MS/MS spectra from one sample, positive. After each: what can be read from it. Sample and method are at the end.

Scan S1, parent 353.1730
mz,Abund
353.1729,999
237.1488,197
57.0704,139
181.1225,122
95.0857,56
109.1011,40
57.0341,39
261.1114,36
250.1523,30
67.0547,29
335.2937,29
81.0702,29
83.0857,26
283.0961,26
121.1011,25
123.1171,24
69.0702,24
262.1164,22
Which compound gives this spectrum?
Best ion formula, uncertain: C20H26NaO4+. Observed at 275 s.
Fragment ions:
  353.1729: C20H26NaO4+ (precursor)
  283.0961: C15H16NaO4+
  262.1164: C13H19NaO4+•
  237.1488: C14H21O3+
  181.1225: C11H17O2+
  123.1171: C9H15+
  121.1011: C9H13+
  109.1011: C8H13+
  95.0857: C7H11+
  83.0857: C6H11+
  81.0702: C6H9+
  69.0702: C5H9+
  67.0547: C5H7+
  57.0704: C4H9+
  57.0341: C3H5O+

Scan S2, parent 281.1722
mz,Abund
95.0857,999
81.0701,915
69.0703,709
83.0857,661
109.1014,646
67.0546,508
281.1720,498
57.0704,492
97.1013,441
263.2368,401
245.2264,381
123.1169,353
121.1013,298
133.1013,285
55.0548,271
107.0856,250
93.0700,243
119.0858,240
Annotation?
Best ion formula, uncertain: C14H26NaO4+. Observed at 277 s.
Fragment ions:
  281.1720: C14H26NaO4+ (precursor)
  133.1013: C10H13+
  123.1169: C9H15+
  121.1013: C9H13+
  119.0858: C9H11+
  109.1014: C8H13+
  107.0856: C8H11+
  97.1013: C7H13+
  95.0857: C7H11+
  93.0700: C7H9+
  83.0857: C6H11+
  81.0701: C6H9+
  69.0703: C5H9+
  67.0546: C5H7+
  57.0704: C4H9+
  55.0548: C4H7+

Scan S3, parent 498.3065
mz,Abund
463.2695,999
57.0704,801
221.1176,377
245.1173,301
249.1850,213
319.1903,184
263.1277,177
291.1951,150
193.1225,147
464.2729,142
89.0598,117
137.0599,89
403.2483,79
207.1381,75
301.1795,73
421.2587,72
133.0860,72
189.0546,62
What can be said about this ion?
C26H44NO8+; most likely C26H40O8 as [M+NH4]+. No structure assigned. Observed at 279 s.
Fragment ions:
  463.2695: C26H39O7+
  421.2587: C24H37O6+
  403.2483: C24H35O5+
  319.1903: C19H27O4+
  291.1951: C18H27O3+
  263.1277: C15H19O4+
  249.1850: C16H25O2+
  245.1173: C15H17O3+
  221.1176: C13H17O3+
  207.1381: C13H19O2+
  193.1225: C12H17O2+
  189.0546: C11H9O3+
  137.0599: C8H9O2+
  133.0860: C6H13O3+
  89.0598: C4H9O2+
  57.0704: C4H9+

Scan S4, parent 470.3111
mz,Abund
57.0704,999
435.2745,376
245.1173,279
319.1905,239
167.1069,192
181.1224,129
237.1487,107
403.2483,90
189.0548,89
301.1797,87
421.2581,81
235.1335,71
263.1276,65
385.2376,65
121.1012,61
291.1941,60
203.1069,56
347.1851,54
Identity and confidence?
Mass differences fit H2O + NH3 to 435.2745. Low-mass fragments fit 121.1012 C9H13+, 57.0704 C4H9+. Observed at 282 s.

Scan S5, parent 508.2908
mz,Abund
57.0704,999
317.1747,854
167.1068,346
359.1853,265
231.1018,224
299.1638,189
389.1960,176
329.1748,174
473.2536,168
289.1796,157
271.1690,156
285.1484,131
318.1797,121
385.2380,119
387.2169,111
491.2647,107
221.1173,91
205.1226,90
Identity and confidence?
C27H42NO8+; most likely C27H38O8 as [M+NH4]+. No structure assigned. Observed at 284 s.
Fragment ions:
  491.2647: C27H39O8+
  473.2536: C27H37O7+
  389.1960: C22H29O6+
  387.2169: C23H31O5+
  385.2380: C24H33O4+
  359.1853: C21H27O5+
  329.1748: C20H25O4+
  317.1747: C19H25O4+
  299.1638: C19H23O3+
  289.1796: C18H25O3+
  285.1484: C18H21O3+
  271.1690: C18H23O2+
  231.1018: C14H15O3+
  221.1173: C13H17O3+
  205.1226: C13H17O2+
  167.1068: C10H15O2+
  57.0704: C4H9+

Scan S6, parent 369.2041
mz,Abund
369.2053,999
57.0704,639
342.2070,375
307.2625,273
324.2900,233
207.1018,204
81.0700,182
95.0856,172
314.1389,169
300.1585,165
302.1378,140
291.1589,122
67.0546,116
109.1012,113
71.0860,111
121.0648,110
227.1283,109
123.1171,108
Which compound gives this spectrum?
Best ion formula, uncertain: C21H30NaO4+. Observed at 285 s.
Fragment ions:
  369.2053: C21H30NaO4+ (precursor)
  227.1283: C12H19O4+
  207.1018: C12H15O3+
  123.1171: C9H15+
  121.0648: C8H9O+
  109.1012: C8H13+
  95.0856: C7H11+
  81.0700: C6H9+
  71.0860: C5H11+
  67.0546: C5H7+
  57.0704: C4H9+

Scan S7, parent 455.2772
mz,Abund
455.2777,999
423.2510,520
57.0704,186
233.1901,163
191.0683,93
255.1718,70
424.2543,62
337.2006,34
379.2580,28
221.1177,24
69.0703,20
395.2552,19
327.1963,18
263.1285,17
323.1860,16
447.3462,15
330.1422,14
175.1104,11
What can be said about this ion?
Mass differences fit CH4O to 423.2510. Low-mass fragments fit 57.0704 C4H9+. Ranked ion formulas (unconfirmed): C23H39N2O7+ (87% of fragment height); C26H40NaO5+ (87% of fragment height). Observed at 286 s.

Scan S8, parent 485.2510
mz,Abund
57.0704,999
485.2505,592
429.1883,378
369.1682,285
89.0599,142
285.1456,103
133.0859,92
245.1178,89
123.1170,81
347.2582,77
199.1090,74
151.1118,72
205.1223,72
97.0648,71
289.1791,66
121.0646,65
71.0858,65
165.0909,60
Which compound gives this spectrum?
Best ion formula, uncertain: C26H38NaO7+. Observed at 286 s.
Fragment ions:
  485.2505: C26H38NaO7+ (precursor)
  429.1883: C22H30NaO7+
  369.1682: C20H26NaO5+
  285.1456: C16H22NaO3+
  245.1178: C15H17O3+
  205.1223: C13H17O2+
  199.1090: C12H16NaO+
  165.0909: C10H13O2+
  151.1118: C10H15O+
  123.1170: C9H15+
  121.0646: C8H9O+
  97.0648: C6H9O+
  71.0858: C5H11+
  57.0704: C4H9+

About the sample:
Source given for the study: environmental samples
Instrument: Q Exactive
Preparation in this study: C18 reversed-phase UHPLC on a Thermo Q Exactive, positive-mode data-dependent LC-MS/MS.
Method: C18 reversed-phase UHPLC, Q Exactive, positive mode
Project: EMP 500 Metabolomics
